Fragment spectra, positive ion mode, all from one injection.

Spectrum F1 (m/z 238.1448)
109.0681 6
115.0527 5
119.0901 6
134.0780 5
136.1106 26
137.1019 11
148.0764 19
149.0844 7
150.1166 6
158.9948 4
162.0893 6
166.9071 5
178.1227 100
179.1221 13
C13H20NO3+; most likely C13H19NO3 as [M+H]+. No structure assigned. This scan alone may not settle the call. (p = 0.83). Retention time: 282 s.
Annotated peaks: m/z 148.0764 C9H10NO+ loss of C4H10O2; m/z 178.1227 C11H16NO+ loss of C2H4O2

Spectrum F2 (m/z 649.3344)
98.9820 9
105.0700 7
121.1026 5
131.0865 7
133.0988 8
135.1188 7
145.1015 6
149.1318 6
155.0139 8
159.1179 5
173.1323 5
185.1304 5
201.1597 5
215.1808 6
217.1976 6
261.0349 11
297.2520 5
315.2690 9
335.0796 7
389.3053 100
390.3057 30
Tentatively the lipid LPI 22:4 (C31H53O12P, [M+H]+). (p = 0.58). Retention time: 365 s.
Annotated peaks: m/z 105.0700 C8H9+; m/z 121.1026 C9H13+; m/z 131.0865 C10H11+; m/z 145.1015 C11H13+; m/z 149.1318 C11H17+; m/z 159.1179 C12H15+; m/z 173.1323 C13H17+; m/z 215.1808 C16H23+; m/z 315.2690 C22H35O+; m/z 389.3053 C25H41O3+

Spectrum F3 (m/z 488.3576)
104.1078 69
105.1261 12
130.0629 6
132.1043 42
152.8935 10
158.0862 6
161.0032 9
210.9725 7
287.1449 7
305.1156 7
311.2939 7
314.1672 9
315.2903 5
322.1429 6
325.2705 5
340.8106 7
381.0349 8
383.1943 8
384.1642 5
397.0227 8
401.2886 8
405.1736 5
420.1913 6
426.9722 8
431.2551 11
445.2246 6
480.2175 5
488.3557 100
Tentative composition C26H50NO7+. This scan alone may not settle the call. Retention time: 353 s.

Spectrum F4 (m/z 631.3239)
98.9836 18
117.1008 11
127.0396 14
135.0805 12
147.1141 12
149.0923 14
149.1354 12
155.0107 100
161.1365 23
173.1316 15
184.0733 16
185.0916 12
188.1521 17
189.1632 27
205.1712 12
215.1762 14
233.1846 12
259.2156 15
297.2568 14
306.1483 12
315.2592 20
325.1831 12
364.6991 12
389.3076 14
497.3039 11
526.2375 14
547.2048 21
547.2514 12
Tentative composition C36H48NaO8+. (p = 0.57). Retention time: 365 s.
Annotated peaks: m/z 127.0396 C6H7O3+; m/z 135.0805 C9H11O+; m/z 389.3076 C25H41O3+

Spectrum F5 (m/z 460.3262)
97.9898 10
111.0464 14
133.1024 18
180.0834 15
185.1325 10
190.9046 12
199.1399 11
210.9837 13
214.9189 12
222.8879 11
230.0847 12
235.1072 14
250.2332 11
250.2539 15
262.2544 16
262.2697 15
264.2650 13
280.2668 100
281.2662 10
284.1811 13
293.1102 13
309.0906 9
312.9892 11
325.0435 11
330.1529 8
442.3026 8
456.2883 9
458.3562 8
Tentative composition C24H46NO7+. Retention time: 308 s.

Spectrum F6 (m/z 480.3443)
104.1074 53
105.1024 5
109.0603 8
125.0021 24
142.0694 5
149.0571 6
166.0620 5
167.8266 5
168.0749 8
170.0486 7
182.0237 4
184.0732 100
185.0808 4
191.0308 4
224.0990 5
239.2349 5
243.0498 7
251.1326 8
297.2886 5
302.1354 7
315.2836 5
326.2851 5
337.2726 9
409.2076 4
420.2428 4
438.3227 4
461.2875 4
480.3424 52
Tentatively the lipid LPC O-16:1 (C24H50NO6P, [M+H]+). (p = 0.58). Retention time: 356 s.
Annotated peaks: m/z 104.1074 C5H14NO+; m/z 166.0620 C5H13NO3P+; m/z 184.0732 C5H15NO4P+; m/z 326.2851 C23H36N+; m/z 337.2726 C21H37O3+; m/z 480.3424 precursor

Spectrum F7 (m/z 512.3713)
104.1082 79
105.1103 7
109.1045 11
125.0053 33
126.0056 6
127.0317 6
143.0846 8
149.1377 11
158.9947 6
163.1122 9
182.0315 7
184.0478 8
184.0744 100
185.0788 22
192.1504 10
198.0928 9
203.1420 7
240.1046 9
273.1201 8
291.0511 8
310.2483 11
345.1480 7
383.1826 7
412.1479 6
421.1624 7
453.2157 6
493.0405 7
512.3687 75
Tentative composition C25H55NO7P+. Likely class: Glycerophospholipids. (p = 0.64). Retention time: 357 s.
Annotated peaks: m/z 104.1082 C5H14NO+; m/z 143.0846 C11H11+; m/z 163.1122 C11H15O+; m/z 203.1420 C14H19O+; m/z 310.2483 C15H37NO3P+; m/z 512.3687 precursor
Structure candidates for C25H54NO7P [M+H]+, most likely first: 0.30 1-O-(2-methoxyhexadecyl)-glycerol-3-phosphocholine, CCCCCCCCCCCCCCC(COCC(O)COP(=O)([O-])OCC[N+](C)(C)C)OC; 0.08 CCCCCCCCCCCCCCCCCOCC(COP(=O)([O-])OCC[N+](C)(C)C)OO; 0.06 CCCCCCCCCCCCCCCC(C)(O)OCC(O)COP(=O)([O-])OCC[N+](C)(C)C; 0.56 something else

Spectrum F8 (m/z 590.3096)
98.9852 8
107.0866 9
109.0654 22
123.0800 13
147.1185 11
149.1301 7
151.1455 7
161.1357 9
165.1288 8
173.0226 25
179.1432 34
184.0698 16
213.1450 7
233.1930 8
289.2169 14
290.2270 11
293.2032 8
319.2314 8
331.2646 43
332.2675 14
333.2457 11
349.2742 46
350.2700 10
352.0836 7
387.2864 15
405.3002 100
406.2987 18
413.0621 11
Tentatively the lipid PS 22:3 (C28H48NO10P, [M+H]+). (p = 0.58). Retention time: 311 s.
Annotated peaks: m/z 98.9852 H4O4P+; m/z 107.0866 C8H11+; m/z 109.0654 C7H9O+; m/z 123.0800 C8H11O+; m/z 165.1288 C11H17O+; m/z 179.1432 C12H19O+; m/z 289.2169 C19H29O2+; m/z 331.2646 C22H35O2+; m/z 349.2742 C22H37O3+; m/z 350.2700 C21H36NO3+; m/z 387.2864 C25H39O3+; m/z 405.3002 C25H41O4+

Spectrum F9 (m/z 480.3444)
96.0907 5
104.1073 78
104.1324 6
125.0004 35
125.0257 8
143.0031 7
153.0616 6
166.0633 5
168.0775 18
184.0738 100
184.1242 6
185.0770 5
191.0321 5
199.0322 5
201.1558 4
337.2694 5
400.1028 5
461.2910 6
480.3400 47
C24H51NO6P+; most likely C24H50NO6P as [M+H]+. No structure assigned. Likely class: Glycerophospholipids. (p = 0.94). Retention time: 355 s.
Annotated peaks: m/z 104.1073 C5H14NO+; m/z 125.0004 C2H6O4P+; m/z 166.0633 C5H13NO3P+; m/z 168.0775 C5H15NO3P+; m/z 184.0738 C5H15NO4P+; m/z 480.3400 precursor

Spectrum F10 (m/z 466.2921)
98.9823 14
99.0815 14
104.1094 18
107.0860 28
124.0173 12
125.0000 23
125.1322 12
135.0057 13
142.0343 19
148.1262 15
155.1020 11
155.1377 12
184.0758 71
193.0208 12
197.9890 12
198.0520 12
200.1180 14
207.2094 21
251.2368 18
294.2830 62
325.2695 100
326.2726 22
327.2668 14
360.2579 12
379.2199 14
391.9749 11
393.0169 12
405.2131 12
Ion formula C22H45NO7P+; adduct and structure open. Retention time: 354 s.

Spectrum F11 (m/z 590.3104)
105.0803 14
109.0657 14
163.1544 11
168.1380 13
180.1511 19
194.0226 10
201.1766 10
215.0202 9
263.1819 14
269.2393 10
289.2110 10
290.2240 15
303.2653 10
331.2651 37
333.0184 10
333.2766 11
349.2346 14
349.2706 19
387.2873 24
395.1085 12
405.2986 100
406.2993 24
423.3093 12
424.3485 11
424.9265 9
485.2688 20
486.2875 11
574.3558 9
Tentatively the lipid PS 22:3 (C28H48NO10P, [M+H]+). This scan alone may not settle the call. (p = 0.54). Retention time: 310 s.
Annotated peaks: m/z 109.0657 C7H9O+; m/z 168.1380 C10H18NO+; m/z 215.0202 C8H7O7+; m/z 263.1819 C20H23+; m/z 331.2651 C22H35O2+; m/z 333.2766 C22H37O2+; m/z 387.2873 C25H39O3+; m/z 395.1085 C15H24O10P+; m/z 405.2986 C25H41O4+; m/z 423.3093 C25H43O5+; m/z 485.2688 C25H42O7P+; m/z 486.2875 C28H40NO6+

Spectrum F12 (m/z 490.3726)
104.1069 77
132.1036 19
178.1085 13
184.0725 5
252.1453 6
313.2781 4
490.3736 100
Tentatively LDGCC 16:0, CCCCCCCCCCCCCCCC(=O)OCC(O)COC(OCC[N+](C)(C)C)C(=O)[O-] or a related isomer (C26H51NO7, [M+H]+). This scan alone may not settle the call. (p = 0.69). Retention time: 367 s.
Annotated peaks: m/z 104.1069 C5H14NO+; m/z 178.1085 C7H16NO4+; m/z 252.1453 C10H22NO6+; m/z 490.3736 precursor

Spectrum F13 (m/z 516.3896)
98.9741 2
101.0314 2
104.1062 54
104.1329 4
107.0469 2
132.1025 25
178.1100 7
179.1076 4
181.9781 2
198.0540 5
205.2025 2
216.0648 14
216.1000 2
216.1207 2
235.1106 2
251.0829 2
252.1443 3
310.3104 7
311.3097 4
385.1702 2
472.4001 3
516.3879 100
[M+H]+ of C28H53NO7; probably LDGCC 18:1, CCCCCCCCC=CCCCCCCCC(=O)OCC(O)COC(OCC[N+](C)(C)C)C(=O)[O-] or a near isomer. (p = 0.75). Retention time: 377 s.
Annotated peaks: m/z 104.1062 C5H14NO+; m/z 132.1025 C6H14NO2+; m/z 179.1076 C11H15O2+; m/z 235.1106 C17H15O+; m/z 252.1443 C10H22NO6+; m/z 310.3104 C20H40NO+; m/z 472.4001 C27H54NO5+ loss of CO2; m/z 516.3879 precursor
Structure candidates for C28H53NO7 [M+H]+, most likely first: 0.41 LDGCC 18:1, CCCCCCCCC=CCCCCCCCC(=O)OCC(O)COC(OCC[N+](C)(C)C)C(=O)[O-]; 0.59 something else

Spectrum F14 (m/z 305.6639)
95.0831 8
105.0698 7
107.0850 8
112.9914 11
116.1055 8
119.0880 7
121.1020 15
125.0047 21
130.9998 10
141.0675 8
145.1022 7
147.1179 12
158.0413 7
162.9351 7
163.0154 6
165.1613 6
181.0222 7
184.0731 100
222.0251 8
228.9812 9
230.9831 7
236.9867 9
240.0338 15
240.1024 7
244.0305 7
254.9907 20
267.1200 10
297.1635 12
Small ions: 105.0698 C8H9+. Retention time: 375 s.

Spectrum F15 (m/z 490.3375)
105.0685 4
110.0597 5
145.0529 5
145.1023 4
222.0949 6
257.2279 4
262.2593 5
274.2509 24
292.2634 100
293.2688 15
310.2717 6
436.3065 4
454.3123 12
Tentative composition C25H48NO8+. (p = 0.59). Retention time: 285 s.
Annotated peaks: m/z 110.0597 C6H8NO+; m/z 145.1023 C11H13+; m/z 257.2279 C19H29+; m/z 292.2634 C19H34NO+; m/z 310.2717 C19H36NO2+; m/z 436.3065 C25H42NO5+ loss of 3 H2O

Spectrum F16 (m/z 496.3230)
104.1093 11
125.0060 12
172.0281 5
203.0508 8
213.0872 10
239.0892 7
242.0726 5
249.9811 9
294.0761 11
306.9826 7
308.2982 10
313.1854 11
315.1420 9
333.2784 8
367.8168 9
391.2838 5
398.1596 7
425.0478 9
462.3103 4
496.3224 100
Tentative composition C25H47NNaO7+. This ion alone may not settle the call. Retention time: 315 s.

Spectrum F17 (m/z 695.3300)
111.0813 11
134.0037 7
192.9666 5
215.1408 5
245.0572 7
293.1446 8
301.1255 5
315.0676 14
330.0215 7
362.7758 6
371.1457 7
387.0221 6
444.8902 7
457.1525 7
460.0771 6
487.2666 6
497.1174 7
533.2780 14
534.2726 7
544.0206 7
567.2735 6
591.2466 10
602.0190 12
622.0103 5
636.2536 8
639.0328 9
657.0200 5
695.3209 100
Tentative composition C33H52NaO14+. This scan alone may not settle the call. Retention time: 307 s.

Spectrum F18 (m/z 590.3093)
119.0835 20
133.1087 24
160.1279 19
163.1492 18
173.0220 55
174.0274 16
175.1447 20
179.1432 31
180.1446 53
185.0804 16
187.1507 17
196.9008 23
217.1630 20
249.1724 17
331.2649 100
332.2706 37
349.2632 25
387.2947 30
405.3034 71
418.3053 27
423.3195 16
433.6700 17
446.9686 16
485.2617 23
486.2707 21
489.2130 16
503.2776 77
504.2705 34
Tentative composition C28H49NO10P+. Likely class: Glycerophospholipids. (p = 0.86). Retention time: 314 s.
Annotated peaks: m/z 163.1492 C12H19+; m/z 173.0220 C3H10O6P+; m/z 179.1432 C12H19O+; m/z 185.0804 C9H13O4+; m/z 331.2649 C22H35O2+; m/z 405.3034 C25H41O4+; m/z 418.3053 C22H45NO4P+; m/z 503.2776 C25H44O8P+ loss of C3H5NO2; m/z 504.2705 C24H43NO8P+ loss of C4H6O2

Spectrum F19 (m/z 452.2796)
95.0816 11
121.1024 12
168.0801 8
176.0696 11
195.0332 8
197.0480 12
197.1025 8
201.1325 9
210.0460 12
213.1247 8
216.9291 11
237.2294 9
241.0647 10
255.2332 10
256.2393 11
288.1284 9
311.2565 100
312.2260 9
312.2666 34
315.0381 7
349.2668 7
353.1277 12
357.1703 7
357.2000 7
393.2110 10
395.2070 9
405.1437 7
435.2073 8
Likely the lipid LPE 16:1 (C21H42NO7P, [M+H]+). This scan alone may not settle the call. (p = 0.90). Retention time: 348 s.
Annotated peaks: m/z 121.1024 C9H13+; m/z 168.0801 C12H10N+; m/z 176.0696 C10H10NO2+; m/z 213.1247 C8H22O4P+; m/z 255.2332 C16H31O2+; m/z 311.2565 C19H35O3+

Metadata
Source: Oculina patagonica
Instrument: maXis
Treatment: coral with the two vibrios in separate membranes
Method: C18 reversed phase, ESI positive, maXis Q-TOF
Setting: 20 °C
Material: coral tissue
Study: Metabolomes from O. patagonica - V. mediterranei - V. coralliilyticus co-cultures
Accession: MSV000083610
